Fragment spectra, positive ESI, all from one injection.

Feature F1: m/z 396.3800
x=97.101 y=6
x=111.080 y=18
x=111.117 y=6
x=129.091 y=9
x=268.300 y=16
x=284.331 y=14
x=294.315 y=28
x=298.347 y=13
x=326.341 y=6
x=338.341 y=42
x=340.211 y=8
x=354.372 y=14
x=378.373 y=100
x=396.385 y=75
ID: Best ion formula, uncertain: C25H50NO2+. This scan alone may not settle the call. Retention 2640 s.
Peak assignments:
  396.385: C25H50NO2+ (precursor)
  378.373: C25H48NO+ (loss of H2O)
  354.372: C23H48NO+ (loss of C2H2O)
  338.341: C22H44NO+ (loss of C3H6O)
  326.341: C21H44NO+ (loss of C4H6O)
  298.347: C20H44N+ (loss of C5H6O2)
  294.315: C20H40N+ (loss of C5H10O2)
  284.331: C19H42N+ (loss of C6H8O2)
  268.300: C18H38N+ (loss of C7H12O2)
  129.091: C7H13O2+
  111.117: C8H15+
  111.080: C7H11O+
  97.101: C7H13+

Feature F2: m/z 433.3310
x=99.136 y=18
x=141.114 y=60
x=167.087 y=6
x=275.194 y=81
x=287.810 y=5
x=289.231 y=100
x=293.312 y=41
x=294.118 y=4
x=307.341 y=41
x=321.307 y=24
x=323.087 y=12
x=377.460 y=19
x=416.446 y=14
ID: Best ion formula, uncertain: C27H45O4+. This scan alone may not settle the call. Much of the strong signal is not assigned to this ion. Retention 2643 s.

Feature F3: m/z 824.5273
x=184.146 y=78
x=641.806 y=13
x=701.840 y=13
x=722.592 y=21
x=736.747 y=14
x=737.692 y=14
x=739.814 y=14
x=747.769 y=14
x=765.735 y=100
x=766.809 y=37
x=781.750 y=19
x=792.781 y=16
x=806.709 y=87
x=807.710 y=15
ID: Best ion formula, uncertain: C41H79NO13P+. This ion alone may not settle the call. Much of the strong signal is not assigned to this ion. Retention 2626 s.

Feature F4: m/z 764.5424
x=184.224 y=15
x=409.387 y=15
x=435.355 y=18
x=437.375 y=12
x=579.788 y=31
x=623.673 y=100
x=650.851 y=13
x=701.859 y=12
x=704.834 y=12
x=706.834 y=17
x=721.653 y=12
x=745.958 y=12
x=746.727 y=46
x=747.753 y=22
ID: Best ion formula, uncertain: C40H79NO10P+. Much of the strong signal is not assigned to this ion. Retention 2609 s.

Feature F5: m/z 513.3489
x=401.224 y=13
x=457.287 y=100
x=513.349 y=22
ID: Best ion formula, uncertain: C32H50O3P+. Retention 2618 s.
Peak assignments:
  513.349: C32H50O3P+ (precursor)
  457.287: C28H42O3P+ (loss of C4H8)
  401.224: C24H34O3P+ (loss of C8H16)
Ranked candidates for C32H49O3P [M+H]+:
  CC(C)COp1oc2c(C(C)(C)C)cc(C(C)(C)C)cc2c2cc(C(C)(C)C)cc(C(C)(C)C)c2o1: 0.12
  CCCCOp1oc2c(C(C)(C)C)cc(C(C)(C)C)cc2c2cc(C(C)(C)C)cc(C(C)(C)C)c2o1 (in silico): 0.08
  CC(C)COp1oc2c(CC(C)C)cc(CC(C)C)cc2c2cc(CC(C)C)cc(CC(C)C)c2o1: 0.04
  something else: 0.76

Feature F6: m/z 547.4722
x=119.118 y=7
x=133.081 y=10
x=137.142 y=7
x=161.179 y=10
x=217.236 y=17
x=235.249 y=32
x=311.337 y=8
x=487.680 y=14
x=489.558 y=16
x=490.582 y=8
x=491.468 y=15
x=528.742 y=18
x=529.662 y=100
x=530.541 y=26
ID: Composition C35H63O4+; not identified further. This scan alone may not settle the call. Much of the strong signal is not assigned to this ion. Retention 2611 s.

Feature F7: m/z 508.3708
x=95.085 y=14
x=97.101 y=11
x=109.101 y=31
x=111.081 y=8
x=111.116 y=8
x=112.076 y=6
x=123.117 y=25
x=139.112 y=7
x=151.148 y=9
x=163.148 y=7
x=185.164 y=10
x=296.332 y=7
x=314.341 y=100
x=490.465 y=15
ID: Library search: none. Formula: undetermined. Low-mass fragments fit 163.148 C12H19+, 151.148 C11H19+, 139.112 C9H15O+, 123.117 C9H15+, 111.116 C8H15+, 109.101 C8H13+, 97.101 C7H13+, 95.085 C7H11+. Retention 2633 s.

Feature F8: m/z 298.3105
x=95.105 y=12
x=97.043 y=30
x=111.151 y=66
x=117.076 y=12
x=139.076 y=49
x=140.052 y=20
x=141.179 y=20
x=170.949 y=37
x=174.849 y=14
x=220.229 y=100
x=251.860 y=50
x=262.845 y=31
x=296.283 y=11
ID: Composition C19H40NO+; not identified further. Much of the strong signal is not assigned to this ion. Retention 2647 s.

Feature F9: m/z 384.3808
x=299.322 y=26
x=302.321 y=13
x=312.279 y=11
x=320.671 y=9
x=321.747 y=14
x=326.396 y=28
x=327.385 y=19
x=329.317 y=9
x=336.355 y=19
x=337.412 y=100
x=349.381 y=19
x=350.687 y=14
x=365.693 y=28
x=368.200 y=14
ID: Best ion formula, uncertain: C24H50NO2+. This scan alone may not settle the call. Much of the strong signal is not assigned to this ion. Retention 2639 s.

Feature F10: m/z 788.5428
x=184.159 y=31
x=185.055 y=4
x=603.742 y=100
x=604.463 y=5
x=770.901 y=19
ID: Best ion formula, uncertain: C42H79NO10P+. This scan alone may not settle the call. Much of the strong signal is not assigned to this ion. Retention 2640 s.

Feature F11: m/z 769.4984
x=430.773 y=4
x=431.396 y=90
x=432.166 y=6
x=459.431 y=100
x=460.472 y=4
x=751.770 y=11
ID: Best ion formula, uncertain: C40H75NaO10P+. This ion alone may not settle the call. Retention 2612 s.

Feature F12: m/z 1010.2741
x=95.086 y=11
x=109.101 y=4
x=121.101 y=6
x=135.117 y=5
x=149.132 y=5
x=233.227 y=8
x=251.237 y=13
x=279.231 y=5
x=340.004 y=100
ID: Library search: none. Formula: undetermined. Low-mass fragments fit 121.101 C9H13+, 95.086 C7H11+. Retention 2643 s.

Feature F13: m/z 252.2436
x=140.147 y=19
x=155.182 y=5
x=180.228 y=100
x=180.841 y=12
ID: Composition C15H30N3+; not identified further. This scan alone may not settle the call. Much of the strong signal is not assigned to this ion. Retention 2619 s.

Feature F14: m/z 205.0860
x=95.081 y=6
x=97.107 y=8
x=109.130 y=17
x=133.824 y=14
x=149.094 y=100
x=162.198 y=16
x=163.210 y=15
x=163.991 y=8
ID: Best ion formula, uncertain: C12H13O3+. This scan alone may not settle the call. Much of the strong signal is not assigned to this ion. Retention 2620 s.

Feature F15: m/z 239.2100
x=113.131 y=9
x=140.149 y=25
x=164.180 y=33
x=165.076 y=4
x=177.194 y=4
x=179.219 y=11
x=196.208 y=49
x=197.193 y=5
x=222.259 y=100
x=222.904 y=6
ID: Composition C14H27N2O+; not identified further. This scan alone may not settle the call. Much of the strong signal is not assigned to this ion. Retention 2625 s.

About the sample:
Species: Homo sapiens
Mass spectrometer: LTQ Orbitrap Velos
Study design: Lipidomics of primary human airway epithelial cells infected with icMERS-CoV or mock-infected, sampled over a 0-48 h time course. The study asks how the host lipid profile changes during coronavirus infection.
This injection: time: 48 h; treatment: mock infection; method: lipidomics LC-MS/MS positive mode, HSS T3 column, LTQ Orbitrap Velos; material: primary human airway epithelial cells
Project: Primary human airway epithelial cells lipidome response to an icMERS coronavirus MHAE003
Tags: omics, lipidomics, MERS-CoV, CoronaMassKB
